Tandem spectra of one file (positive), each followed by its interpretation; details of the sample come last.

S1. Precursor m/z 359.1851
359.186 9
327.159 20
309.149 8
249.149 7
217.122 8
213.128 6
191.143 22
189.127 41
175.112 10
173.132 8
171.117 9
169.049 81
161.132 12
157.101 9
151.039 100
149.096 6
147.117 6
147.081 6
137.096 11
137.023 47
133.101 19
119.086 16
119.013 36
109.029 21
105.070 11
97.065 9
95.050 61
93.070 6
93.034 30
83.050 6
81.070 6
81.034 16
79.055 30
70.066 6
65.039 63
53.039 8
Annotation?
Ion C21H27O5+, likely [M+H]+ of C21H26O5; structure open. Collision energy 27.5.
Peaks: m/z 53.039 C4H5+; m/z 65.039 C5H5+; m/z 79.055 C6H7+; m/z 81.034 C5H5O+; m/z 81.070 C6H9+; m/z 83.050 C5H7O+; m/z 93.034 C6H5O+; m/z 93.070 C7H9+; m/z 95.050 C6H7O+; m/z 97.065 C6H9O+; m/z 105.070 C8H9+; m/z 109.029 C6H5O2+; m/z 119.086 C9H11+; m/z 133.101 C10H13+; m/z 137.023 C7H5O3+; m/z 137.096 C9H13O+; m/z 147.081 C10H11O+; m/z 147.117 C11H15+; m/z 149.096 C10H13O+; m/z 151.039 C8H7O3+; m/z 157.101 C12H13+; m/z 161.132 C12H17+; m/z 169.049 C8H9O4+; m/z 171.117 C13H15+; m/z 173.132 C13H17+; m/z 175.112 C12H15O+; m/z 189.127 C13H17O+; m/z 191.143 C13H19O+; m/z 213.128 C15H17O+; m/z 217.122 C14H17O2+; m/z 249.149 C15H21O3+; m/z 309.149 C20H21O3+ (loss of CH6O2); m/z 327.159 C20H23O4+ (loss of CH4O); m/z 359.186 precursor

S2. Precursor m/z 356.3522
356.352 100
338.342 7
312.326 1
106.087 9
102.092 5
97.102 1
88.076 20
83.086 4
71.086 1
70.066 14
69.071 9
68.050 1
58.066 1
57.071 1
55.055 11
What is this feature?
Likely n-oleyldiethanolamine, CCCCCCCCC=CCCCCCCCCN(CCO)CCO or a close isomer (C22H45NO2, [M+H]+). Collision energy 27.5.
Peaks: m/z 55.055 C4H7+; m/z 57.071 C4H9+; m/z 69.071 C5H9+; m/z 70.066 C4H8N+; m/z 83.086 C6H11+; m/z 88.076 C4H10NO+; m/z 97.102 C7H13+; m/z 102.092 C5H12NO+; m/z 106.087 C4H12NO2+; m/z 338.342 C22H44NO+ (loss of H2O); m/z 356.352 precursor
Ranked candidates for C22H45NO2 [M+H]+: n-oleyldiethanolamine, CCCCCCCCC=CCCCCCCCCN(CCO)CCO (72%); not listed (28%)

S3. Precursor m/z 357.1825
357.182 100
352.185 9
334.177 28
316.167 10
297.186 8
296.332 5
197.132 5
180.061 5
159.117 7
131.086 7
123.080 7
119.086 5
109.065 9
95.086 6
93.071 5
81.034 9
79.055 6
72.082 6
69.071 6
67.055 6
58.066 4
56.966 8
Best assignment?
Small ions: 159.117 C12H15+, 131.086 C10H11+, 123.080 C8H11O+, 109.065 C7H9O+, 95.086 C7H11+, 79.055 C6H7+. No formula scored well. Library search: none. Collision energy 27.5.

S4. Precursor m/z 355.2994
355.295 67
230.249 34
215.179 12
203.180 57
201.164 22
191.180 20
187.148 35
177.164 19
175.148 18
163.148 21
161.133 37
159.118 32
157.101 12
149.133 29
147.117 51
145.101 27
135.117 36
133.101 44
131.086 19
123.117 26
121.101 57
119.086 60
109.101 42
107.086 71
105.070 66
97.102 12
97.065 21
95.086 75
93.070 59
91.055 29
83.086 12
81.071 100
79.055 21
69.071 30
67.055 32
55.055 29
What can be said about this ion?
Formula candidates: C25H39O+, score 0.94. Assuming C25H39O+: fragment formulas: 215.179 C16H23+, 203.180 C15H23+, 201.164 C15H21+, 191.180 C14H23+, 187.148 C14H19+, 177.164 C13H21+, 175.148 C13H19+, 163.148 C12H19+, 161.133 C12H17+, 159.118 C12H15+, 157.101 C12H13+, 149.133 C11H17+, 147.117 C11H15+, 145.101 C11H13+, 135.117 C10H15+, 133.101 C10H13+, 131.086 C10H11+, 123.117 C9H15+, 121.101 C9H13+, 119.086 C9H11+, 109.101 C8H13+, 107.086 C8H11+, 105.070 C8H9+, 97.102 C7H13+, 97.065 C6H9O+, 95.086 C7H11+, 93.070 C7H9+, 91.055 C7H7+, 83.086 C6H11+, 81.071 C6H9+, 79.055 C6H7+, 69.071 C5H9+, 67.055 C5H7+, 55.055 C4H7+. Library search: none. Collision energy 27.5.

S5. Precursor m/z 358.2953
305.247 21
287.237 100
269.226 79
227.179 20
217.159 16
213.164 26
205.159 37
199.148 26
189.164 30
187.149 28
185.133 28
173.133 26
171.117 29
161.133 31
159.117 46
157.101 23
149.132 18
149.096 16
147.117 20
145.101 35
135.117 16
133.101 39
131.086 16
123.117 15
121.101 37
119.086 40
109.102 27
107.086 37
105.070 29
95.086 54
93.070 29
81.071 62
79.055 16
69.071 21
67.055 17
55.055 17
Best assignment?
Tentative composition C20H40NO4+. Collision energy 27.5.
Peaks: m/z 55.055 C4H7+; m/z 67.055 C5H7+; m/z 69.071 C5H9+; m/z 79.055 C6H7+; m/z 81.071 C6H9+; m/z 93.070 C7H9+; m/z 95.086 C7H11+; m/z 105.070 C8H9+; m/z 107.086 C8H11+; m/z 109.102 C8H13+; m/z 119.086 C9H11+; m/z 121.101 C9H13+; m/z 123.117 C9H15+; m/z 131.086 C10H11+; m/z 133.101 C10H13+; m/z 135.117 C10H15+; m/z 145.101 C11H13+; m/z 147.117 C11H15+; m/z 149.096 C10H13O+; m/z 149.132 C11H17+; m/z 157.101 C12H13+; m/z 159.117 C12H15+; m/z 161.133 C12H17+; m/z 171.117 C13H15+; m/z 173.133 C13H17+; m/z 185.133 C14H17+; m/z 187.149 C14H19+; m/z 189.164 C14H21+; m/z 227.179 C17H23+; m/z 269.226 C20H29+ (loss of H11NO4); m/z 287.237 C20H31O+ (loss of H9NO3); m/z 305.247 C20H33O2+ (loss of 2 H2O + NH3)

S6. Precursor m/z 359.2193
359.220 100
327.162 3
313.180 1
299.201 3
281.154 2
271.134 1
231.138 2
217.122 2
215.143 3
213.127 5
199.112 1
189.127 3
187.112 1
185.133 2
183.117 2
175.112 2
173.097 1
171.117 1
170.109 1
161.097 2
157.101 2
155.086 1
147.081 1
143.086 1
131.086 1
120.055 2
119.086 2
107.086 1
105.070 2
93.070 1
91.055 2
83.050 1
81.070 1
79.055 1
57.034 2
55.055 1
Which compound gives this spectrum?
Tentative composition C20H32NaO4+. Collision energy 27.5.
Peaks: m/z 55.055 C4H7+; m/z 57.034 C3H5O+; m/z 79.055 C6H7+; m/z 81.070 C6H9+; m/z 83.050 C5H7O+; m/z 91.055 C7H7+; m/z 93.070 C7H9+; m/z 105.070 C8H9+; m/z 107.086 C8H11+; m/z 119.086 C9H11+; m/z 131.086 C10H11+; m/z 143.086 C11H11+; m/z 147.081 C10H11O+; m/z 155.086 C12H11+; m/z 157.101 C12H13+; m/z 161.097 C11H13O+; m/z 170.109 C13H14+•; m/z 171.117 C13H15+; m/z 173.097 C12H13O+; m/z 175.112 C12H15O+; m/z 183.117 C14H15+; m/z 185.133 C14H17+; m/z 187.112 C13H15O+; m/z 189.127 C13H17O+; m/z 215.143 C15H19O+; m/z 217.122 C14H17O2+; m/z 231.138 C15H19O2+; m/z 299.201 C20H27O2+ (loss of H5NaO2); m/z 359.220 precursor

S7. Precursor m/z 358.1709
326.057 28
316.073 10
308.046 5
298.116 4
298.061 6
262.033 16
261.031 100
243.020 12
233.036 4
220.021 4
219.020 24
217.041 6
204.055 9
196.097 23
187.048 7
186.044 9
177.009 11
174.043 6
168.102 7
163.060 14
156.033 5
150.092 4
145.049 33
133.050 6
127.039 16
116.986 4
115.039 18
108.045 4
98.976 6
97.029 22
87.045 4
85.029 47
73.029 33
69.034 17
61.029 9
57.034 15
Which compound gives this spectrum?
Tentative composition C13H28NO10+. Collision energy 27.5.
Peaks: m/z 57.034 C3H5O+; m/z 61.029 C2H5O2+; m/z 69.034 C4H5O+; m/z 73.029 C3H5O2+; m/z 85.029 C4H5O2+; m/z 97.029 C5H5O2+; m/z 115.039 C5H7O3+; m/z 127.039 C6H7O3+; m/z 133.050 C5H9O4+; m/z 145.049 C6H9O4+; m/z 163.060 C6H11O5+; m/z 168.102 C9H14NO2+; m/z 196.097 C10H14NO3+

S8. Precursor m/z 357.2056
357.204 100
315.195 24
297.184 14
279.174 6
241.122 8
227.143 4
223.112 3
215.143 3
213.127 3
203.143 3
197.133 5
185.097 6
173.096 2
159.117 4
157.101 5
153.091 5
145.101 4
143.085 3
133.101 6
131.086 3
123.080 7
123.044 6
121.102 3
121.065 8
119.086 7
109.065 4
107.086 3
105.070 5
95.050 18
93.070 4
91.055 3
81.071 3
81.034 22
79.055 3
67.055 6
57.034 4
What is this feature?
Losses from the precursor: C2H2O to 315.195, C2H4O2 to 297.184. Formula candidates: C22H29O4+, score 0.83. Assuming C22H29O4+: fragments: 315.195 C20H27O3+, 279.174 C20H23O+, 241.122 C16H17O2+, 227.143 C16H19O+, 223.112 C16H15O+, 215.143 C15H19O+, 213.127 C15H17O+, 203.143 C14H19O+, 197.133 C15H17+, 185.097 C13H13O+, 173.096 C12H13O+, 159.117 C12H15+, 157.101 C12H13+, 153.091 C9H13O2+, 145.101 C11H13+, 143.085 C11H11+, 133.101 C10H13+, 131.086 C10H11+, 123.080 C8H11O+, 123.044 C7H7O2+, 121.102 C9H13+, 121.065 C8H9O+, 119.086 C9H11+, 109.065 C7H9O+, 107.086 C8H11+, 105.070 C8H9+, 95.050 C6H7O+, 93.070 C7H9+, 91.055 C7H7+, 81.071 C6H9+, 81.034 C5H5O+, 79.055 C6H7+, 67.055 C5H7+, 57.034 C3H5O+. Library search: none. Collision energy 27.5.

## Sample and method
Organism listed for the study: Leonurus japonicus
MS platform: Q Exactive
Title: Reference metabolome of Leonurus japonicus, several tissues, redundant spectra removed
